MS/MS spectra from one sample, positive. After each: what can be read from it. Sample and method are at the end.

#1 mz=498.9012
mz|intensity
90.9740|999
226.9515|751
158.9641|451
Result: Reads as salt cluster ion (C7H3O10F6Na6+). Elutes at 22.3 min.

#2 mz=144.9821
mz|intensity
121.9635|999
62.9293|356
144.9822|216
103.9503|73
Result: Reads as inorganic or metal-containing ion. Elutes at 22.3 min.

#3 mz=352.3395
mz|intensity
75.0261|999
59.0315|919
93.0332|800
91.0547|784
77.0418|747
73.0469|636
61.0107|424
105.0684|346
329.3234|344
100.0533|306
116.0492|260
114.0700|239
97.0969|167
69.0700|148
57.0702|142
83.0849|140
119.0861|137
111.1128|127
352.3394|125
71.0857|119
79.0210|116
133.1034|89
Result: Small ions: 116.0492 C8H6N+, 93.0332 C6H5O+, 83.0849 C6H11+, 71.0857 C5H11+, 69.0700 C5H9+. No formula scored well. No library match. Elutes at 22.3 min.

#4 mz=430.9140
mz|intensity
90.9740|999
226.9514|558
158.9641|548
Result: Reads as salt cluster ion (C6H6O12Na7+). Elutes at 22.3 min.

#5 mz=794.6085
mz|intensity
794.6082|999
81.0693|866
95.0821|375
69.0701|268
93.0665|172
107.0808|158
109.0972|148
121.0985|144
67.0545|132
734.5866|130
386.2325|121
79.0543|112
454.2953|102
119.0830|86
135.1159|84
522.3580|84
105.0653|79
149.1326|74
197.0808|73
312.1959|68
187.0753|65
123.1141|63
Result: Small ions: 135.1159 C10H15+, 107.0808 C3H11N2O2+, 105.0653 C3H9N2O2+, 81.0693 C6H9+, 79.0543 C6H7+, 69.0701 C5H9+, 67.0545 C5H7+. No formula scored well. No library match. Elutes at 22.3 min.

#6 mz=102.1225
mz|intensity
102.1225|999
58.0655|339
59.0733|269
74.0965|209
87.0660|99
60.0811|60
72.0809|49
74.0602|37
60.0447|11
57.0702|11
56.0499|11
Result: No formula scored well. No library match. Elutes at 22.3 min.

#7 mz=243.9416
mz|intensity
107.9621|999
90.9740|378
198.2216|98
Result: Reads as inorganic or metal-containing ion. Elutes at 22.4 min.

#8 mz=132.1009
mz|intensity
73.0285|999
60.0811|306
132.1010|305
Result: Ion C6H14NO2+, likely [M+H]+ of C6H13NO2; structure open. Elutes at 22.4 min.
Peaks:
m/z 60.0811 C3H10N+ (loss of C3H4O2)
m/z 73.0285 C3H5O2+ (loss of C3H9N)
m/z 132.1010 precursor

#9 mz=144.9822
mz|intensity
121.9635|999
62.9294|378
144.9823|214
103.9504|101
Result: Reads as inorganic or metal-containing ion. Elutes at 22.4 min.

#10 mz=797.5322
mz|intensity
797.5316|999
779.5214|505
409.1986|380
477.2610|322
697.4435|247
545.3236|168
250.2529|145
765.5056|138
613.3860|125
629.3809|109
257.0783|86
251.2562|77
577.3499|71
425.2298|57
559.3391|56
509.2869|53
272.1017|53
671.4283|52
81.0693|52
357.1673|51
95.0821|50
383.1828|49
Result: Small ions: 81.0693 C6H9+. No formula scored well. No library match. Elutes at 22.4 min.

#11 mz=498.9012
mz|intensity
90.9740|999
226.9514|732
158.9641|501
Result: Reads as salt cluster ion (C7H3O10F6Na6+). Elutes at 22.4 min.

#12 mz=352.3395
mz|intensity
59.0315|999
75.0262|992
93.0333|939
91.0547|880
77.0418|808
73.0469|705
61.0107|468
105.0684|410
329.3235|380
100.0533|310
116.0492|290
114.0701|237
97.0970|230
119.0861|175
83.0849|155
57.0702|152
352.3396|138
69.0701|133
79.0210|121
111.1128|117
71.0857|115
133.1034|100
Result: Small ions: 116.0492 C8H6N+, 93.0333 C6H5O+, 83.0849 C6H11+, 71.0857 C5H11+, 69.0701 C5H9+. No formula scored well. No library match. Elutes at 22.4 min.

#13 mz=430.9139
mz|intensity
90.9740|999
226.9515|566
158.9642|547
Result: Reads as salt cluster ion (C6H6O12Na7+). Elutes at 22.4 min.

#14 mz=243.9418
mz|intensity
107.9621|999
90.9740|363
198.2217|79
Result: Reads as inorganic or metal-containing ion. Elutes at 22.4 min.

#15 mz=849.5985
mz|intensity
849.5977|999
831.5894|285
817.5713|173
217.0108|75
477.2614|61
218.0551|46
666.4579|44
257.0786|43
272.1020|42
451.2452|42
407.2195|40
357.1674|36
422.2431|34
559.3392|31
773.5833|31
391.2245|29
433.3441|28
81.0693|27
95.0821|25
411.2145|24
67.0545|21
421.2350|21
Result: Small ions: 81.0693 C6H9+, 67.0545 C5H7+. No formula scored well. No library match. Elutes at 22.4 min.

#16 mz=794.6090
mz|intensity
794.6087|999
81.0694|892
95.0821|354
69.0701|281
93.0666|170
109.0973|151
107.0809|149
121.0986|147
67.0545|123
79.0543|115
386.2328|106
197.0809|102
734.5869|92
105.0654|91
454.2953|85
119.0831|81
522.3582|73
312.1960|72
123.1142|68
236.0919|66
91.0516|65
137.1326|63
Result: Losses from the precursor: C2H4O2 to 734.5869. Small ions: 107.0809 C3H11N2O2+, 105.0654 C3H9N2O2+, 81.0694 C6H9+, 79.0543 C6H7+, 69.0701 C5H9+. No formula scored well. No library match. Elutes at 22.5 min.

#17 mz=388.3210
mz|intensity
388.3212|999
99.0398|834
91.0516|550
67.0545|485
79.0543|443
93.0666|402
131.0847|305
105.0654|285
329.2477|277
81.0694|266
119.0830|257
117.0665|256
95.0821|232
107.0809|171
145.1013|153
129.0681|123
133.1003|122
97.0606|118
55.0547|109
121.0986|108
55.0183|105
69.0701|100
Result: The ion is C25H42NO2+. Elutes at 22.5 min.

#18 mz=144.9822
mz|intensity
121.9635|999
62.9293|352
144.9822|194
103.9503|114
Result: Reads as inorganic or metal-containing ion. Elutes at 22.5 min.

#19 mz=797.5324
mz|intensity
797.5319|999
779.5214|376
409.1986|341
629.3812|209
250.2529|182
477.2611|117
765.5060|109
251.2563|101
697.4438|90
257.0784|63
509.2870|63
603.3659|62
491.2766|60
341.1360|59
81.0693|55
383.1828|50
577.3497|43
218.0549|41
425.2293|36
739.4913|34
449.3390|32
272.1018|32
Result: Small ions: 81.0693 C6H9+. No formula scored well. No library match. Elutes at 22.5 min.

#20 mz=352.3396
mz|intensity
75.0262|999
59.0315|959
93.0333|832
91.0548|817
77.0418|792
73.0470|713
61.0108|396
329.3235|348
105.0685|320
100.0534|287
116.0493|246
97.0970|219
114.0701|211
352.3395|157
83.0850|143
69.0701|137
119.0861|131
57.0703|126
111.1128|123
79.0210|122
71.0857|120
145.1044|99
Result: Small ions: 116.0493 C8H6N+, 93.0333 C6H5O+, 83.0850 C6H11+, 71.0857 C5H11+, 69.0701 C5H9+. No formula scored well. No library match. Elutes at 22.5 min.

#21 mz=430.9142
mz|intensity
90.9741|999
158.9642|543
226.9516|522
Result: Reads as salt cluster ion (C6H6O12Na7+). Elutes at 22.5 min.

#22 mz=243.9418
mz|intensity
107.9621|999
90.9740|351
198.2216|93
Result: Reads as inorganic or metal-containing ion. Elutes at 22.5 min.

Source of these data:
Sample origin: Caenorhabditis elegans
MS platform: Q Exactive HF
Genotype: cest-33 mutant
Material: spent medium (exo-metabolome)
Method: positive ion mode
Project: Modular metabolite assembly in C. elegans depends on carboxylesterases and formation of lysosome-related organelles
